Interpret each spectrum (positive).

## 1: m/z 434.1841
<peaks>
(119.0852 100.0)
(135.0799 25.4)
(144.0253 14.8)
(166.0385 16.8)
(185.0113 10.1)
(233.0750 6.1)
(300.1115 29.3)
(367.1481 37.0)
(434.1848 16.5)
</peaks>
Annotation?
No annotation. tR 10.1 min.

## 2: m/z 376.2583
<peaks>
(125.0700 3.2) (C6H9N2O+)
(209.1280 13.3) (C11H17N2O2+)
(218.1280 6.7) (C12H16N3O+)
(292.2016 16.5) (C16H26N3O2+ loss of C5H8O)
(302.1860 12.8) (C17H24N3O2+ loss of C4H10O)
(376.2594 100.0) (precursor)
</peaks>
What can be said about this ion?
Tentatively CC(C)(C)C(=O)Nc1cc(NC(=O)C(C)(C)C)cc(NC(=O)C(C)(C)C)c1 (C21H33N3O3, [M+H]+). tR 9.6 min.
Chance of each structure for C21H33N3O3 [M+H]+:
- CC(C)(C)C(=O)Nc1cc(NC(=O)C(C)(C)C)cc(NC(=O)C(C)(C)C)c1 (0.68)
- N-[3,5-bis(2-methylbutanoylamino)phenyl]-2-methylbutanamide, CCC(C)C(=O)Nc1cc(NC(=O)C(C)CC)cc(NC(=O)C(C)CC)c1 (0.06)
- N-[3,5-bis(3-methylbutanoylamino)phenyl]-3-methylbutanamide, CC(C)CC(=O)Nc1cc(NC(=O)CC(C)C)cc(NC(=O)CC(C)C)c1 (0.03)
- something else (0.23)

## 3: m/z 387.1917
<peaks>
(83.0488 7.9) (C5H7O+)
(101.0595 3.9)
(119.0488 17.6) (C8H7O+)
(175.0151 100.0)
(331.1298 52.2) (C17H19N2O5+ loss of C4H8)
(387.1923 39.1) (precursor)
</peaks>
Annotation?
Ion formula probably C21H27N2O5+. This scan alone may not settle the call. tR 9.9 min.

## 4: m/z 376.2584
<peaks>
(126.0544 2.7) (C6H8NO2+)
(209.1281 12.9) (C11H17N2O2+)
(218.1284 6.7) (C12H16N3O+)
(275.1748 8.0) (C16H23N2O2+)
(292.2013 15.2) (C16H26N3O2+ loss of C5H8O)
(302.1857 11.7) (C17H24N3O2+ loss of C4H10O)
(376.2585 100.0) (precursor)
</peaks>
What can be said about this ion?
Tentatively CC(C)(C)C(=O)Nc1cc(NC(=O)C(C)(C)C)cc(NC(=O)C(C)(C)C)c1 (C21H33N3O3, [M+H]+). tR 9.4 min.
Chance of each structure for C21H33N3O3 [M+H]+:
- CC(C)(C)C(=O)Nc1cc(NC(=O)C(C)(C)C)cc(NC(=O)C(C)(C)C)c1 (0.68)
- something else (0.32)

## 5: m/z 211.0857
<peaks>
(70.0643 1.8)
(98.0593 2.0)
(115.0538 2.9) (C9H7+ loss of C4H4N2O)
(140.0490 2.5) (C10H6N+ loss of C3H5NO)
(167.0601 9.7) (C11H7N2+ loss of C2H4O)
(169.0755 51.1) (C11H9N2+ loss of C2H2O)
(193.0753 44.3) (C13H9N2+ loss of H2O)
(211.0860 100.0) (precursor)
</peaks>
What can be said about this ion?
Likely 1-acetyl beta carboline, CC(=O)c1nccc2c1[nH]c1ccccc12 (C13H10N2O, [M+H]+). tR 7.6 min.
Chance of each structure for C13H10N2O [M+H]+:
- 1-acetyl beta carboline, CC(=O)c1nccc2c1[nH]c1ccccc12 (0.74)
- 1-(3H-benzo[e]benzimidazol-2-yl)ethanone, CC(=O)c1nc2c(ccc3ccccc32)[nH]1 (0.05)
- something else (0.21)

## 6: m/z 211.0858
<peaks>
(70.0646 2.0)
(115.0540 2.9) (C9H7+ loss of C4H4N2O)
(140.0487 1.8)
(167.0599 10.5) (C11H7N2+ loss of C2H4O)
(169.0753 53.9) (C11H9N2+ loss of C2H2O)
(193.0753 44.6) (C13H9N2+ loss of H2O)
(211.0858 100.0) (precursor)
</peaks>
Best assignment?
Likely 1-acetyl beta carboline, CC(=O)c1nccc2c1[nH]c1ccccc12 (C13H10N2O, [M+H]+). tR 7.7 min.
Chance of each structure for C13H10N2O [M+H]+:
- 1-acetyl beta carboline, CC(=O)c1nccc2c1[nH]c1ccccc12 (0.74)
- 1-(3H-benzo[e]benzimidazol-2-yl)ethanone, CC(=O)c1nc2c(ccc3ccccc32)[nH]1 (0.05)
- something else (0.21)

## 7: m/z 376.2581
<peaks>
(125.0712 4.4) (C6H9N2O+)
(209.1280 14.5) (C11H17N2O2+)
(292.2018 15.2) (C16H26N3O2+ (piece *Nc1cc(NC(=O)C(C)(C)C)cc(NC(=O)C(C)(C)C)c1))
(302.1859 11.2) (C17H24N3O2+ loss of C4H10O)
(376.2592 100.0) (precursor)
</peaks>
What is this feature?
Likely CC(C)(C)C(=O)Nc1cc(NC(=O)C(C)(C)C)cc(NC(=O)C(C)(C)C)c1 (C21H33N3O3, [M+H]+). Likely class: Benzene and substituted derivatives. tR 9.7 min.
Chance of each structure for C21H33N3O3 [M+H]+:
- CC(C)(C)C(=O)Nc1cc(NC(=O)C(C)(C)C)cc(NC(=O)C(C)(C)C)c1 (0.72)
- something else (0.28)

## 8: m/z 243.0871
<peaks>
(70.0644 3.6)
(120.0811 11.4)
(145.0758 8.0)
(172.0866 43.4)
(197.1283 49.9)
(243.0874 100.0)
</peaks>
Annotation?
Ion formula probably C12H11N4O2+. tR 5.1 min.

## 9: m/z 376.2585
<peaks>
(125.0708 4.2) (C6H9N2O+)
(209.1286 12.2) (C11H17N2O2+)
(292.2018 18.8) (C16H26N3O2+ loss of C5H8O)
(376.2593 100.0) (precursor)
</peaks>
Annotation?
Tentatively CC(C)(C)C(=O)Nc1cc(NC(=O)C(C)(C)C)cc(NC(=O)C(C)(C)C)c1 (C21H33N3O3, [M+H]+). tR 9.7 min.
Chance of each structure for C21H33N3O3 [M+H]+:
- CC(C)(C)C(=O)Nc1cc(NC(=O)C(C)(C)C)cc(NC(=O)C(C)(C)C)c1 (0.70)
- something else (0.30)

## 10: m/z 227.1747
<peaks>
(86.0961 76.7) (C5H12N+)
(98.0961 4.7) (C6H12N+)
(114.0906 15.1) (C6H12NO+)
(154.1585 18.6) (C10H20N+ loss of C2H3NO2)
(182.1534 15.0) (C11H20NO+ loss of CH3NO)
(199.1805 18.0) (C11H23N2O+ loss of CO)
(227.1749 100.0) (precursor)
</peaks>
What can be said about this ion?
[M+H]+ of C12H22N2O2; a weak lead is Cyclo(L-leucyl-leucyl), CC(C)CC1NC(=O)C(CC(C)C)NC1=O or something close to it. tR 5.8 min.
Chance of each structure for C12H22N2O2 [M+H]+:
- Cyclo(L-leucyl-leucyl), CC(C)CC1NC(=O)C(CC(C)C)NC1=O (0.51)
- Cyclo-(Leu-Ile), CCC(C)C1N=C(O)C(CC(C)C)N=C1O (0.04)
- something else (0.45)

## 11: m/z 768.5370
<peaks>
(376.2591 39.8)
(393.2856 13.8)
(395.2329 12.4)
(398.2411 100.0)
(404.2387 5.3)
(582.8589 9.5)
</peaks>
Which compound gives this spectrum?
Ion formula probably C42H70N7O6+. This ion alone may not settle the call. tR 9.5 min.

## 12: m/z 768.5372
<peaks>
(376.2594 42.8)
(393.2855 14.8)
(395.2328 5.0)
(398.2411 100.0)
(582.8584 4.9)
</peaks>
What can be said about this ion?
Ion formula probably C42H70N7O6+. This ion alone may not settle the call. tR 9.5 min.

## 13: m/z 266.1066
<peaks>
(134.0459 26.8) (C5H4N5+)
(165.0220 8.2) (C6H5N4S+ (piece *c1nc(SC)nc2nc[nH]c12))
(182.0490 100.0) (C6H8N5S+ (piece *Nc1nc(SC)nc2nc[nH]c12))
(266.1064 92.5) (precursor)
</peaks>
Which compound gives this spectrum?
Likely CSc1nc(NCC=C(C)CO)c2[nH]cnc2n1 (C11H15N5OS, [M+H]+). Likely class: Imidazopyrimidines. tR 4.7 min.
Chance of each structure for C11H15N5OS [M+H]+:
- CSc1nc(NCC=C(C)CO)c2[nH]cnc2n1 (0.73)
- something else (0.27)

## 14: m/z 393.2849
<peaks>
(275.1751 9.0) (C16H23N2O2+)
(292.2024 11.1) (C16H26N3O2+)
(302.1867 21.3)
(376.2588 100.0) (C21H34N3O3+ loss of NH3)
</peaks>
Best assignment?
Tentatively CC(C)(C)C(=O)Nc1cc(NC(=O)C(C)(C)C)cc(NC(=O)C(C)(C)C)c1 (C21H33N3O3, [M+NH4]+). tR 9.5 min.
Chance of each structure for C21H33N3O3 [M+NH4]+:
- CC(C)(C)C(=O)Nc1cc(NC(=O)C(C)(C)C)cc(NC(=O)C(C)(C)C)c1 (0.65)
- something else (0.35)

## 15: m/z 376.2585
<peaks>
(125.0699 3.6) (C6H9N2O+)
(209.1279 13.4) (C11H17N2O2+)
(292.2007 15.6) (C16H26N3O2+ (piece *Nc1cc(NC(=O)C(C)(C)C)cc(NC(=O)C(C)(C)C)c1))
(302.1850 13.2) (C17H24N3O2+ loss of C4H10O)
(376.2581 100.0) (precursor)
</peaks>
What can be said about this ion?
Likely CC(C)(C)C(=O)Nc1cc(NC(=O)C(C)(C)C)cc(NC(=O)C(C)(C)C)c1 (C21H33N3O3, [M+H]+). tR 9.4 min.
Chance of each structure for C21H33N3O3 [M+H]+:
- CC(C)(C)C(=O)Nc1cc(NC(=O)C(C)(C)C)cc(NC(=O)C(C)(C)C)c1 (0.72)
- something else (0.28)

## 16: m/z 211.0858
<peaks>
(70.0644 9.1)
(154.0738 4.0)
(167.0598 8.3) (C11H7N2+ loss of C2H4O)
(169.0757 46.4) (C11H9N2+ loss of C2H2O)
(193.0758 38.7) (C13H9N2+ loss of H2O)
(211.0861 100.0) (precursor)
</peaks>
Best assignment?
Likely 1-acetyl beta carboline, CC(=O)c1nccc2c1[nH]c1ccccc12 (C13H10N2O, [M+H]+). tR 7.6 min.
Chance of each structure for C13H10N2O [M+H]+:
- 1-acetyl beta carboline, CC(=O)c1nccc2c1[nH]c1ccccc12 (0.73)
- 1-(3H-benzo[e]benzimidazol-2-yl)ethanone, CC(=O)c1nc2c(ccc3ccccc32)[nH]1 (0.05)
- something else (0.22)

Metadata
Species: Burkholderia multivorans
Acquired on: impact II
Run details: medium: LB; time: 48 h; strain: CF1; extract: ethyl acetate
Dataset: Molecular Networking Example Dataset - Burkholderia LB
Keywords: Burkholderia, ornibactin
